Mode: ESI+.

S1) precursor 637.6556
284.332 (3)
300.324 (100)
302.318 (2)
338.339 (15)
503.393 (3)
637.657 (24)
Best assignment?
Tentative composition C41H85N2O2+. (p = 0.59). Elutes at 5.0 min.
Fragment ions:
  300.324 = C19H42NO+
  637.657 = precursor

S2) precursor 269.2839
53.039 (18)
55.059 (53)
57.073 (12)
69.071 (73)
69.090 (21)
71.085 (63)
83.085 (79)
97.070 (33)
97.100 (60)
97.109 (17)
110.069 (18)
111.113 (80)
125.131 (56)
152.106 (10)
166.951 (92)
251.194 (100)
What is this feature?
Tentative composition C18H37O+. Elutes at 5.3 min.

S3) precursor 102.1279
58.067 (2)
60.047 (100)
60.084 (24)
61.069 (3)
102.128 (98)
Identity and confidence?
Tentative composition C6H16N+. Elutes at 5.3 min.

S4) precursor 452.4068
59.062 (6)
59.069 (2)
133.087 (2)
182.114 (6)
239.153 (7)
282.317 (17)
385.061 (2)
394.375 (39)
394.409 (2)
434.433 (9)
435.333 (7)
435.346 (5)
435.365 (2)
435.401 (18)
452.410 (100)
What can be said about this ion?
Tentative composition C28H54NO3+. This scan alone may not settle the call. Elutes at 5.4 min.

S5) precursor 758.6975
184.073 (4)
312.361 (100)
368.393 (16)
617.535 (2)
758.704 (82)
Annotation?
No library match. Tentative formulas, best first: C49H92NO4+, score 0.10. Elutes at 5.3 min.

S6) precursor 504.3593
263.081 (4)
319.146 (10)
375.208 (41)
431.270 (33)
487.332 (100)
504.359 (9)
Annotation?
Tentative composition C30H51NO3P+. This ion alone may not settle the call. (p = 0.90). Elutes at 5.0 min.
Fragment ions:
  319.146 = C18H24O3P+
  375.208 = C22H32O3P+
  431.270 = C26H40O3P+
  487.332 = C30H48O3P+
  504.359 = precursor

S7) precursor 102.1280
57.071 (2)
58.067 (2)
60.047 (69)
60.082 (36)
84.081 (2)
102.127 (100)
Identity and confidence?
Tentative composition C6H16N+. Elutes at 4.9 min.

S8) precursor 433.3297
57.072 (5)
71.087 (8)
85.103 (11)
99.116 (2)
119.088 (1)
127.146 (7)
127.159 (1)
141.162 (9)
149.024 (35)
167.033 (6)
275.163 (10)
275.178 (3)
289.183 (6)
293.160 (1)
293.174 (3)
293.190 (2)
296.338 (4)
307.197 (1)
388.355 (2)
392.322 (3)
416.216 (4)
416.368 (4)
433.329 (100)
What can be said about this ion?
Ion formula C27H45O4+; adduct and structure open. This scan alone may not settle the call. Elutes at 5.0 min.

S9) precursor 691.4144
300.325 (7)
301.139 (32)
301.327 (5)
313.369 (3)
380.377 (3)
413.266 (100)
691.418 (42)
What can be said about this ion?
Tentative composition C40H60NaO8+. This scan alone may not settle the call. (p = 0.83). Elutes at 5.3 min.
Fragment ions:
  301.139 = C16H22NaO4+
  691.418 = precursor

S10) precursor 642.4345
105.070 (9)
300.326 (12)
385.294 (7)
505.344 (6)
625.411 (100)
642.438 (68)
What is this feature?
Tentative composition C37H61N3O4P+. This scan alone may not settle the call. (p = 0.60). Elutes at 5.0 min.
Fragment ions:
  105.070 = C8H9+
  300.326 = C19H42NO+
  625.411 = C37H58N2O4P+
  642.438 = precursor

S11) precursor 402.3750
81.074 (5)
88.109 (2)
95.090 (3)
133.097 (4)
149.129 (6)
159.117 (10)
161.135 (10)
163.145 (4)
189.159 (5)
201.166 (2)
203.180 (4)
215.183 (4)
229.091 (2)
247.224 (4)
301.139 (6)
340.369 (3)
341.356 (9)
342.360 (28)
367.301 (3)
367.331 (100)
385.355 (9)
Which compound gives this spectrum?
Ion formula C27H48NO+; adduct and structure open. This scan alone may not settle the call. Much of the strong signal is not assigned to this ion. Elutes at 5.3 min.

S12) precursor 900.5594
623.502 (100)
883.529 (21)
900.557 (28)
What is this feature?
Ion C47H83NO13P+, likely [M+NH4]+ of C47H79O13P; structure open. Class: Glycerophospholipids. (p = 0.90). Elutes at 5.1 min.
Fragment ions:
  883.529 = C47H80O13P+
  900.557 = precursor

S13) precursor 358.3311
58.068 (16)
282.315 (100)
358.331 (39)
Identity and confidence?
Tentative composition C21H44NO3+. (p = 0.69). Elutes at 5.5 min.
Fragment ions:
  282.315 = C19H40N+
  358.331 = precursor

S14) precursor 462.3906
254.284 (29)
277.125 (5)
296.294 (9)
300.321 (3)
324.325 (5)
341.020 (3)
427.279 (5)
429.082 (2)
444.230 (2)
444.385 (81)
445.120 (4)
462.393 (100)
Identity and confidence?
Ion C29H52NO3+, likely [M+H]+ of C29H51NO3; structure open. (p = 0.71). Elutes at 4.9 min.
Fragment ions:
  254.284 = C17H36N+
  296.294 = C19H38NO+
  324.325 = C21H42NO+
  444.385 = C29H50NO2+
  462.393 = precursor

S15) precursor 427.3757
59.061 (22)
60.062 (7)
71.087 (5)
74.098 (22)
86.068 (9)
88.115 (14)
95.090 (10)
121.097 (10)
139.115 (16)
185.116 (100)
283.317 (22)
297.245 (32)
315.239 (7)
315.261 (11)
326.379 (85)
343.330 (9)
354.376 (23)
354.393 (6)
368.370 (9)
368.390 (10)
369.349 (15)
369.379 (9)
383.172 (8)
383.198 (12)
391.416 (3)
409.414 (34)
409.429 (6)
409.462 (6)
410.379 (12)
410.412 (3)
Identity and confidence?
Ion formula C26H51O4+; adduct and structure open. This scan alone may not settle the call. Elutes at 5.5 min.

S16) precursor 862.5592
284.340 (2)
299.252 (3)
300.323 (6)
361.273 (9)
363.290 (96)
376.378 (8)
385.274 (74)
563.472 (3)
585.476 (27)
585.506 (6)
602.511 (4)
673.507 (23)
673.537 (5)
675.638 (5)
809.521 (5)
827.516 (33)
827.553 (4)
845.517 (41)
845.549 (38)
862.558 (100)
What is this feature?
Tentative composition C48H81NO10P+. Elutes at 4.9 min.
Fragment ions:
  361.273 = C23H37O3+
  363.290 = C23H39O3+
  385.274 = C25H37O3+
  585.506 = C35H69O6+
  673.537 = C42H73O6+
  827.516 = C48H76O9P+
  862.558 = precursor

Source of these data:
Organism or sample type: Mus musculus
Study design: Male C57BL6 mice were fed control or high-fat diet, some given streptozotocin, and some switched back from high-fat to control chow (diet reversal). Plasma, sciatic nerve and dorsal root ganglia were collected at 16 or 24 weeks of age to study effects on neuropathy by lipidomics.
Treatment: high-fat diet
Strain: C57BL/6
Material: dorsal root ganglia
Time: 16 weeks of age
Dataset: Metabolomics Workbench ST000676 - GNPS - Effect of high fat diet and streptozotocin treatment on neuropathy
